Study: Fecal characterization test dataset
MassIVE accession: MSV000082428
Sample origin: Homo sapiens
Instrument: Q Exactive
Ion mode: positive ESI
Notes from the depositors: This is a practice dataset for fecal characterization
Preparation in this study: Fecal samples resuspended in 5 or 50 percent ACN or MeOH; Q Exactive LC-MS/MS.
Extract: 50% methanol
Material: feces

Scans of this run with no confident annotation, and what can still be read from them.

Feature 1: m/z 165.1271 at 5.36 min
very strong [over 50%]: [81.0700 [C6H9+ (loss of C5H8O)], 142.9669, 147.1168 [C11H15+ (loss of H2O)], 165.1273 [precursor]]
strong [20 to 50%]: [67.0546 [C5H7+ (loss of C6H10O)], 95.0855 [C7H11+ (loss of C4H6O)], 105.0698 [C8H9+ (loss of C3H8O)], 109.1011 [C8H13+ (loss of C3H4O)], 119.0855 [C9H11+ (loss of C2H6O)], 121.1011 [C9H13+ (loss of C2H4O)]]
medium [5 to 20%]: [79.0544 [C6H7+ (loss of C5H10O)], 91.0542 [C7H7+ (loss of C4H10O)], 93.0698 [C7H9+ (loss of C4H8O)], 107.0855 [C8H11+ (loss of C3H6O)], 123.1165 [C9H15+ (loss of C2H2O)], 137.0957 [C9H13O+ (loss of C2H4)]]
weak [up to 5%]: [69.0337 [C4H5O+ (loss of C7H12)], 69.0701 [C5H9+ (loss of C6H8O)], 82.0732, 83.0856 [C6H11+ (loss of C5H6O)], 83.9298, 85.0648 [C5H9O+ (loss of C6H8)], 97.0647 [C6H9O+ (loss of C5H8)], 99.0802 [C6H11O+ (loss of C5H6)], 109.0647 [C7H9O+ (loss of C4H8)], 119.9508, 123.0804 [C8H11O+ (loss of C3H6)], 148.1203]
Result: The ion is C11H17O+. (p = 1.00)

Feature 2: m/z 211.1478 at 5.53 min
very strong [over 50%]: [81.0336, 211.1482 [precursor]]
strong [20 to 50%]: [81.0699 [C6H9+ (loss of C10H10)], 83.0491, 83.0855 [C6H11+ (loss of C10H8)], 169.1016 [C13H13+ (loss of C3H6)], 193.1222]
medium [5 to 20%]: [55.0547 [C4H7+ (loss of C12H12)], 67.0548 [C5H7+ (loss of C11H12)], 69.0702 [C5H9+ (loss of C11H10)], 79.0545 [C6H7+ (loss of C10H12)], 91.0540 [C7H7+ (loss of C9H12)], 93.0698 [C7H9+ (loss of C9H10)], 95.0490, 95.0854 [C7H11+ (loss of C9H8)], 97.1012 [C7H13+ (loss of C9H6)], 105.0698 [C8H9+ (loss of C8H10)], 109.1013 [C8H13+ (loss of C8H6)], 111.0804, 119.0855 [C9H11+ (loss of C7H8)], 128.9507, 131.0854 [C10H11+ (loss of C6H8)], 133.1009 [C10H13+ (loss of C6H6)], 146.9613, 147.1170 [C11H15+ (loss of C5H4)], 157.1010 [C12H13+ (loss of C4H6)], 175.1116, 196.1240 [C15H16+•]]
Result: The ion is C16H19+. A better scan would help confirm this. (p = 0.96)

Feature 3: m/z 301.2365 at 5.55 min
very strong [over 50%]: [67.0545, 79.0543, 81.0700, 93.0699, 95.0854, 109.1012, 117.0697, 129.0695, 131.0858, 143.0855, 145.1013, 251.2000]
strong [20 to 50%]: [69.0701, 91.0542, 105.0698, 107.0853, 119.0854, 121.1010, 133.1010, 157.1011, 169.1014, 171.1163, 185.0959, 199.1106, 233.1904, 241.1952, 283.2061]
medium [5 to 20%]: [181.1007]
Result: Tentative formulas, best first: C17H33O4+ 0.79. If right, neutral C17H32O4, [M+H]+. If C17H33O4+: fragments: 251.2000 C16H27O2+, 233.1904 C16H25O+, 157.1011 C12H13+, 145.1013 C11H13+, 143.0855 C11H11+, 133.1010 C10H13+, 131.0858 C10H11+, 129.0695 C10H9+, 121.1010 C9H13+, 119.0854 C9H11+, 117.0697 C9H9+, 109.1012 C8H13+, 107.0853 C8H11+, 105.0698 C8H9+, 95.0854 C7H11+, 93.0699 C7H9+, 91.0542 C7H7+, 81.0700 C6H9+, 79.0543 C6H7+, 69.0701 C5H9+, 67.0545 C5H7+.

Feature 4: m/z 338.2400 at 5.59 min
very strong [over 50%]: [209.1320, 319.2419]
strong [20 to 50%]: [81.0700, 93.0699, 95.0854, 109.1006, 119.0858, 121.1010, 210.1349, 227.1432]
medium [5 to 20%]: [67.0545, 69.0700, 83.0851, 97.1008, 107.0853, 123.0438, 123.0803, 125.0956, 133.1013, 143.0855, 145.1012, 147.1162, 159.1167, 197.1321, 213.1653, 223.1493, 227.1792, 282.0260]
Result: Small ions: 133.1013 C10H13+, 123.0803 C8H11O+, 123.0438 C7H7O2+, 121.1010 C9H13+, 119.0858 C9H11+, 109.1006 C8H13+, 107.0853 C8H11+, 97.1008 C7H13+, 95.0854 C7H11+, 93.0699 C7H9+, 83.0851 C6H11+, 81.0700 C6H9+, 69.0700 C5H9+, 67.0545 C5H7+.

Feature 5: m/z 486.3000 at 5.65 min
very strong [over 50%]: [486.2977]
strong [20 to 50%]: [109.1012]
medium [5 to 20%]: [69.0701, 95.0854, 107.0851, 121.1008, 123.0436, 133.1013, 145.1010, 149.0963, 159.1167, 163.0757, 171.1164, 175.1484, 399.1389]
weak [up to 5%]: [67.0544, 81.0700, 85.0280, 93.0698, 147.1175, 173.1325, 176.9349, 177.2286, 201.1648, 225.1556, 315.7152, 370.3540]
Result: Tentative formulas, best first: C32H40NO3+ 0.63. If right, neutral C32H39NO3, [M+H]+. If C32H40NO3+: fragments: 175.1484 C13H19+, 173.1325 C13H17+, 171.1164 C13H15+, 163.0757 C10H11O2+, 159.1167 C12H15+, 149.0963 C10H13O+, 147.1175 C11H15+, 145.1010 C11H13+, 133.1013 C10H13+, 123.0436 C7H7O2+, 121.1008 C9H13+, 109.1012 C8H13+, 107.0851 C8H11+, 95.0854 C7H11+, 93.0698 C7H9+, 85.0280 C4H5O2+, 81.0700 C6H9+, 69.0701 C5H9+, 67.0544 C5H7+.

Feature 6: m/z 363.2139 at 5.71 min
very strong [over 50%]: [363.2141 [precursor]]
medium [5 to 20%]: [69.0704 [C5H9+]]
weak [up to 5%]: [55.0550 [C4H7+], 65.9346, 67.0543 [C5H7+], 69.1028, 79.0540 [C6H7+], 81.0697 [C6H9+], 133.1007 [C10H13+], 162.1957, 316.7289, 348.3195]
Result: Tentative composition C19H32NaO5+. Another ion of the same compound would help confirm this. (p = 0.78)

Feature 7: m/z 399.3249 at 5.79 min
very strong [over 50%]: [133.0606, 399.3258 [precursor]]
strong [20 to 50%]: [81.0700 [C6H9+], 87.0553, 95.0854 [C7H11+], 107.0855 [C8H11+], 109.1013 [C8H13+], 133.1011 [C10H13+], 135.1168 [C10H15+], 147.1168 [C11H15+], 149.1321 [C11H17+], 161.1321 [C12H17+], 215.1794 [C16H23+ (loss of C11H20O2)]]
medium [5 to 20%]: [83.0856 [C6H11+], 93.0698 [C7H9+], 97.1011 [C7H13+], 105.0697 [C8H9+], 119.0854 [C9H11+], 121.1010 [C9H13+], 123.1167 [C9H15+], 159.1168 [C12H15+], 163.1485 [C12H19+], 175.1475 [C13H19+], 189.1639 [C14H21+], 201.1636 [C15H21+ (loss of C12H22O2)], 203.1797 [C15H23+ (loss of C12H20O2)], 243.2106 [C18H27+ (loss of C9H16O2)], 257.2264 [C19H29+ (loss of C8H14O2)]]
Result: C27H43O2+; most likely C27H46O4 as [M+H-2H2O]+. No structure assigned. Likely class: Steroids and steroid derivatives. (p = 0.72).
Candidates, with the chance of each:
3beta,7beta-Dihydroxy-5beta-cholestan-26-oic acid, CC(CCCC(C)C1CCC2C3C(O)CC4CC(O)CCC4(C)C3CCC12C)C(=O)O as [M+H-2H2O]+ (0.10)
3-hydroxy-5-cholestenoic acid, CC(CCCC(C)C1CCC2C3CC=C4CC(O)CCC4(C)C3CCC12C)C(=O)O as [M+H-H2O]+ (0.10)
something else (0.80)

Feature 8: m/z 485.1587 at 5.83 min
very strong [over 50%]: [195.0287 [C9H7O5+], 297.0752 [C17H13O5+ (loss of C12H12O2)], 299.2577, 391.1173 [C23H19O6+ (loss of C6H6O)]]
strong [20 to 50%]: [88.0394, 107.0491 [C7H7O+], 165.0182 [C8H5O4+], 177.0179 [C9H5O4+], 183.0284 [C8H7O5+], 271.0598 [C15H11O5+], 285.0753 [C16H13O5+], 379.1170 [C22H19O6+ (loss of C7H6O)]]
medium [5 to 20%]: [57.0703 [C4H9+], 81.0701 [C6H9+], 95.0852 [C7H11+], 106.0496, 121.0647 [C8H9O+], 155.0102, 211.1300, 253.0492 [C15H9O4+], 273.0750 [C15H13O5+], 289.0695 [C15H13O6+ (loss of C14H12O)], 300.2607, 379.2264]
weak [up to 5%]: [60.0448, 69.0703 [C5H9+], 85.1011 [C6H13+], 98.9840]
Result: C29H25O7+; most likely C29H24O7 as [M+H]+. No structure assigned. (p = 0.73)
